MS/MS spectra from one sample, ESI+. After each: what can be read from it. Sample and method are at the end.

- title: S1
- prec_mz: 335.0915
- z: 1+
[89.029,7];[95.085,6];[258.113,24];[265.084,10];[275.070,58] "C18H11O3+ (C2H4O2 lost)";[291.065,27] "C18H11O4+ (C2H4O lost)"
[307.096,11] "C19H15O4+ (CO lost)";[317.081,78] "C20H13O4+ (H2O lost)";[335.091,100] "C20H15O5+ (precursor)"
//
C20H15O5+; most likely C20H14O5 as [M+H]+. No structure assigned. Estimated probability 0.81. tR 328 s.

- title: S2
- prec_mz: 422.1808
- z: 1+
[67.055,6] "C5H7+";[81.070,4] "C6H9+";[107.086,4] "C8H11+";[109.101,28] "C8H13+";[125.096,5] "C8H13O+";[137.059,14] "C8H9O2+"
[140.068,7];[155.107,7] "C9H15O2+";[173.117,27] "C9H17O3+";[217.087,5] "C13H13O3+";[229.144,70] "C12H21O4+";[243.065,18] "C14H11O4+"
[277.217,4];[327.086,53] "C18H15O6+ (C3H13NO2 lost)";[359.113,100] "C19H19O7+ (C2H9NO lost)";[360.117,8];[377.123,14] "C19H21O8+ (C2H7N lost)"
//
C21H28NO8+; most likely C21H24O8 as [M+NH4]+. No structure assigned. Estimated probability 0.78. tR 327 s.

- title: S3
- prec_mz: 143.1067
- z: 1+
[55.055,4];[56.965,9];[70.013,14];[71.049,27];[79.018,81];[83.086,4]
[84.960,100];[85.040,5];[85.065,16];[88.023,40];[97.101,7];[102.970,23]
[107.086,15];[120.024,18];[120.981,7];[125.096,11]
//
Composition C8H15O2+; not identified further. Much of the strong signal is not assigned to this ion. tR 325 s.

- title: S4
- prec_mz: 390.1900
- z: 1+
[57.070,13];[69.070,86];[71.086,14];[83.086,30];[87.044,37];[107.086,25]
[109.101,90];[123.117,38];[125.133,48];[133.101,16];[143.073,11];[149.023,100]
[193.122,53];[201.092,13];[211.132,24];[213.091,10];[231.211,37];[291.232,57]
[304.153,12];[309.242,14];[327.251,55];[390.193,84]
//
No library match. Tentative formulas, best first: C21H28NO6+ (84% of fragment height). Small ions: 133.101 C10H13+, 125.133 C9H17+, 123.117 C9H15+, 109.101 C8H13+, 107.086 C8H11+, 87.044 C4H7O2+, 83.086 C6H11+, 71.086 C5H11+, 69.070 C5H9+, 57.070 C4H9+. tR 317 s.

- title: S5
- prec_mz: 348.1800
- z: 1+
[147.044,7] "C9H7O2+";[171.044,2] "C11H7O2+";[208.060,8] "C10H10NO4+";[299.052,3];[302.072,3];[302.174,57] "C18H24NO3+ (CH2O2 lost)"
[303.177,4];[317.029,3];[320.185,37] "C18H26NO4+ (CO lost)";[321.187,4];[348.180,100] "C19H26NO5+ (precursor)"
//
Best ion formula, uncertain: C19H26NO5+. Estimated probability 0.78. tR 316 s.

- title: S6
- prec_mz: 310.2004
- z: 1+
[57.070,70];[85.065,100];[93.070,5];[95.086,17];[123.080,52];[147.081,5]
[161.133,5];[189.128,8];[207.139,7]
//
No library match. Tentative formulas, best first: C17H28NO4+ (87% of fragment height). Under C17H28NO4+: fragment formulas: 207.139 C13H19O2+, 189.128 C13H17O+, 161.133 C12H17+, 147.081 C10H11O+, 123.080 C8H11O+, 95.086 C7H11+, 93.070 C7H9+, 85.065 C5H9O+, 57.070 C4H9+. tR 326 s.

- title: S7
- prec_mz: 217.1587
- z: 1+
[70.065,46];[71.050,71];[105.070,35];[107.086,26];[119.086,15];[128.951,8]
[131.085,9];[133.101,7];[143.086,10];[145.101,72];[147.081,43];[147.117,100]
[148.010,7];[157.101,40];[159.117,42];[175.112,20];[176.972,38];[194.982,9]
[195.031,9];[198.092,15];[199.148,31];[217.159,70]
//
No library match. No confident formula. Neutral losses: H2O to 199.148, C3H6 to 175.112. Small ions: 159.117 C12H15+, 157.101 C12H13+, 147.117 C11H15+, 145.101 C11H13+, 143.086 C11H11+, 133.101 C10H13+, 131.085 C10H11+, 119.086 C9H11+, 107.086 C8H11+, 105.070 C8H9+, 71.050 C4H7O+. tR 325 s.

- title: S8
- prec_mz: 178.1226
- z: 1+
[58.066,21] "C3H8N+ dimethyliminium";[91.054,13] "C7H7+ (C4H9NO lost)";[119.049,50] "C8H7O+ (C3H9N lost)";[120.052,2];[128.951,4];[178.123,100] "C11H16NO+ (precursor)"
//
[M]+ of C11H16NO, probably trimethyl(phenacyl)azanium, C[N+](C)(C)CC(=O)c1ccccc1. This scan alone may not settle the call. Estimated probability 0.72. tR 325 s.
Chance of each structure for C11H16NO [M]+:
- 72% trimethyl(phenacyl)azanium, C[N+](C)(C)CC(=O)c1ccccc1
- 28% other

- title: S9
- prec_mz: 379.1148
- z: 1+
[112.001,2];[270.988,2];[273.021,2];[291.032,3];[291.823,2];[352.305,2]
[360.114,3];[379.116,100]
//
Best ion formula, uncertain: C20H20NaO6+. tR 328 s.

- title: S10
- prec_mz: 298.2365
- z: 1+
[101.003,4];[107.086,7] "C8H11+";[125.096,25] "C8H13O+";[143.107,100] "C8H15O2+";[147.117,15] "C11H15+";[217.160,13] "C15H21O+ (C2H11NO2 lost)"
[235.170,25] "C15H23O2+ (C2H9NO lost)";[253.180,13] "C15H25O3+ (C2H7N lost)"
//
Best ion formula, uncertain: C17H32NO3+. Estimated probability 0.76. tR 316 s.

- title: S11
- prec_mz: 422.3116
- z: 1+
[67.055,13] "C5H7+";[81.070,10] "C6H9+";[83.086,5] "C6H11+";[93.070,8] "C7H9+";[95.086,5] "C7H11+";[107.086,5] "C8H11+"
[109.101,27] "C8H13+";[119.086,5] "C9H11+";[125.096,5] "C8H13O+";[149.132,8] "C11H17+";[155.107,13] "C9H15O2+";[159.117,7] "C12H15+"
[173.117,24] "C9H17O3+";[177.126,6];[225.066,14];[227.128,6] "C12H19O4+";[229.143,100] "C12H21O4+";[230.147,8]
[269.174,26];[277.216,14] "C18H29O2+";[351.253,13] "C21H35O4+ (H9NO3 lost)";[369.264,9] "C21H37O5+ (2 H2O + NH3 lost)"
//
Likely the lipid MG 18:1;O3 (C21H40O7, [M+NH4]+). Estimated probability 0.73. tR 320 s.

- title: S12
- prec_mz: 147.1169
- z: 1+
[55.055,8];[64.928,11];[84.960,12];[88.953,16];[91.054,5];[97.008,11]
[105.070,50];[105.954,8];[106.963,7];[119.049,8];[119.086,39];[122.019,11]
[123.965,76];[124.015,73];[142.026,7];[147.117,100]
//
Composition C11H15+; not identified further. Possibly formed in the source. Much of the strong signal is not assigned to this ion. tR 327 s.

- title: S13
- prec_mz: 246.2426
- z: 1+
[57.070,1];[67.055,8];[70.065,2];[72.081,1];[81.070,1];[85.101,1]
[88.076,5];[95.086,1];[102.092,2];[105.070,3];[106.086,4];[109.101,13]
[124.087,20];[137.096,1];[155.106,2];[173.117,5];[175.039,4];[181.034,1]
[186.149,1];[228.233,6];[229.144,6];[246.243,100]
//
Composition C14H32NO2+; not identified further. tR 321 s.

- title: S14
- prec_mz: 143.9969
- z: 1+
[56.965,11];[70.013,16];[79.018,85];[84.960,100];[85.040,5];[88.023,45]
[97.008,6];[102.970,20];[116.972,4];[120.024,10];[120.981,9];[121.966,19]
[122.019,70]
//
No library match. No confident formula. Small ions: 79.018 C5H3O+. tR 321 s.

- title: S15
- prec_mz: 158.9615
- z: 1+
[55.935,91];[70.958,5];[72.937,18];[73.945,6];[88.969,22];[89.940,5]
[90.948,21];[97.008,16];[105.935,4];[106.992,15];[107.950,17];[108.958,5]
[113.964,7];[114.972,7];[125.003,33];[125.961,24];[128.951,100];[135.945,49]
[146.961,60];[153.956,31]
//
Reads as inorganic or metal-containing ion. Estimated probability 0.80. tR 321 s.

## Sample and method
MS platform: Q-Exactive plus
Run type: standard
Dose: concentration level 1
Method: MS1 resolution 17K, TOP8
Material: NIH standard mixture
Project: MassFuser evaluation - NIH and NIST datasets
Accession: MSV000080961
